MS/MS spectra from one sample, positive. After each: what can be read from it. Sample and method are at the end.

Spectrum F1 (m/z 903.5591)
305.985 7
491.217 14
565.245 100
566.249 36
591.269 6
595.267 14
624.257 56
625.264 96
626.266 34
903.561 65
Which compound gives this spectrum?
Ion formula probably C55H75N4O7+. A better scan would help confirm this. Retention 456 s.
Peak formulas, by exact mass: 903.561: precursor; 625.264: C35H37N4O7+; 624.257: C35H36N4O7+•; 595.267: C37H39O7+; 565.245: C33H33N4O5+; 491.217: C28H31N2O6+

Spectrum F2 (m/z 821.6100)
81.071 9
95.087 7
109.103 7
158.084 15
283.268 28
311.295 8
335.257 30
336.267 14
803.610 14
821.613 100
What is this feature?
Ion formula probably C46H86NaO10+. Another ion of the same compound would help confirm this. Retention 386 s.

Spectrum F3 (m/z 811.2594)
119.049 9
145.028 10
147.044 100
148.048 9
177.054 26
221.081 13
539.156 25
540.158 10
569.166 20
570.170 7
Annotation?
Ion formula probably C44H43O15+. Another ion of the same compound would help confirm this. Retention 247 s.
Peak formulas, by exact mass: 569.166: C29H29O12+; 539.156: C28H27O11+; 221.081: C12H13O4+; 177.054: C10H9O3+; 147.044: C9H7O2+; 145.028: C9H5O2+; 119.049: C8H7O+

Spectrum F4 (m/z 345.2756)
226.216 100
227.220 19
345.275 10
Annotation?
Ion formula probably C18H37N2O4+. Retention 253 s.
Possible structures for C18H36N2O4 [M+H]+ (probability): 0.40 CCCCCCCCCCCC(=O)NCCN(CCO)CC(=O)O; 0.60 none of these
Peak formulas, by exact mass: 345.275: precursor; 226.216: C14H28NO+

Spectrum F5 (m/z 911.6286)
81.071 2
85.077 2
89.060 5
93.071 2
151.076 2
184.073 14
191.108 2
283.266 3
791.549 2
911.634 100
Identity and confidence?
Small ions: 89.060 C4H9O2+, 85.077 C4H9N2+, 81.071 C6H9+. Formula: undetermined. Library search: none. Retention 350 s.

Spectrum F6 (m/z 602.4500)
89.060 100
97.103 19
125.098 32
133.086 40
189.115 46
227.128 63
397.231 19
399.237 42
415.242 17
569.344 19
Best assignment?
Ion formula probably C29H64NO11+. Class: Organooxygen compounds. A better scan would help confirm this. Retention 306 s.
Peak formulas, by exact mass: 227.128: C12H19O4+; 189.115: C12H15NO+•; 133.086: C6H13O3+; 89.060: C4H9O2+

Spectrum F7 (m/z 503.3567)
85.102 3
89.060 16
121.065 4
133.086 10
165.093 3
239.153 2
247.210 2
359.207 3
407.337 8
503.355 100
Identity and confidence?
[M+Na]+ of C25H52O8; a weak lead is CCCCCCCCCCCOCCOCCOCCOCCOCCOCCOCCO or something close to it. Another ion of the same compound would help confirm this. Retention 325 s.
Peak formulas, by exact mass: 503.355: precursor; 407.337: C22H47O6+ (loss of C3H5NaO2); 133.086: C6H13O3+; 121.065: C8H9O+; 89.060: C4H9O2+; 85.102: C6H13+

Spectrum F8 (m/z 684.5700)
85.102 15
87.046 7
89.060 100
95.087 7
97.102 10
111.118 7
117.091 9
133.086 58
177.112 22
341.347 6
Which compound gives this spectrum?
Small ions: 133.086 C6H13O3+, 117.091 C6H13O2+, 97.102 C7H13+, 89.060 C4H9O2+, 85.102 C6H13+. Formula: undetermined. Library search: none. Retention 376 s.

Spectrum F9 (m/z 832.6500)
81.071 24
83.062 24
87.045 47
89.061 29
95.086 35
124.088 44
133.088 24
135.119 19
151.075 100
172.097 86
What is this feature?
Small ions: 95.086 C7H11+. Formula: undetermined. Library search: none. Retention 360 s.

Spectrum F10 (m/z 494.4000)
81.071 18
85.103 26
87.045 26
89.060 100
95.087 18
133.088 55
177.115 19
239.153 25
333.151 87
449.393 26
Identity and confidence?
Small ions: 89.060 C4H9O2+, 87.045 C4H7O2+. Formula: undetermined. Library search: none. Retention 359 s.

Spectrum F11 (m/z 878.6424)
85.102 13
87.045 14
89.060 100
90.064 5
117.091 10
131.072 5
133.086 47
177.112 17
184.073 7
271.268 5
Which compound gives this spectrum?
Likely formula C43H88O16 ([M+NH4]+, ion C43H92NO16+). Retention 335 s.
Possible structures for C43H88O16 [M+NH4]+ (probability): 0.36 CCCCCCCCCCCCCOCCOCCOCCOCCOCCOCCOCCOCCOCCOCCOCCOCCOCCOCCOCCO; 0.07 CC(C)CCCCCCCCCCOCCOCCOCCOCCOCCOCCOCCOCCOCCOCCOCCOCCOCCOCCOCCO; 0.57 none of these
Peak formulas, by exact mass: 177.112: C8H17O4+; 133.086: C6H13O3+; 117.091: C6H13O2+; 89.060: C4H9O2+; 87.045: C4H7O2+; 85.102: C6H13+

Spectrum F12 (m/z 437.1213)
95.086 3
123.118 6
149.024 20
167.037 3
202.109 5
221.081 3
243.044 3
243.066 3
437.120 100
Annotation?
Ion formula probably C22H22NaO8+. Retention 236 s.
Possible structures for C22H22O8 [M+Na]+ (probability): 0.15 O=C(OCCCCCCOC(=O)c1ccc2c(c1)OCO2)c1ccc2c(c1)OCO2 (in silico); 0.85 none of these
Peak formulas, by exact mass: 437.120: precursor; 243.066: C14H11O4+; 221.081: C12H13O4+; 149.024: C8H5O3+; 95.086: C7H11+

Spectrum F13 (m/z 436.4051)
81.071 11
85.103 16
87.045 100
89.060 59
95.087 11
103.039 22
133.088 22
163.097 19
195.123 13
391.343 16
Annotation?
Small ions: 103.039 C4H7O3+, 89.060 C4H9O2+, 87.045 C4H7O2+. Formula: undetermined. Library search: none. Retention 350 s.

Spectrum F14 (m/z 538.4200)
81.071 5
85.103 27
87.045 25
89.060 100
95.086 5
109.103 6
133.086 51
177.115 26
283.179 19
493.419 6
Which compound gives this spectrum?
Small ions: 133.086 C6H13O3+, 95.086 C7H11+, 89.060 C4H9O2+. Formula: undetermined. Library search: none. Retention 359 s.

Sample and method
Species: Zea mays
Mass spectrometer: Q-Exactive
Study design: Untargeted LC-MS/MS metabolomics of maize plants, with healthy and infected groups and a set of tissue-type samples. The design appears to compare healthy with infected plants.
Method: Q-Exactive LC-MS/MS
Health: infected
Project: 3D-Maize I
Keywords: Maize, Metabolomics, LC-MS/MS
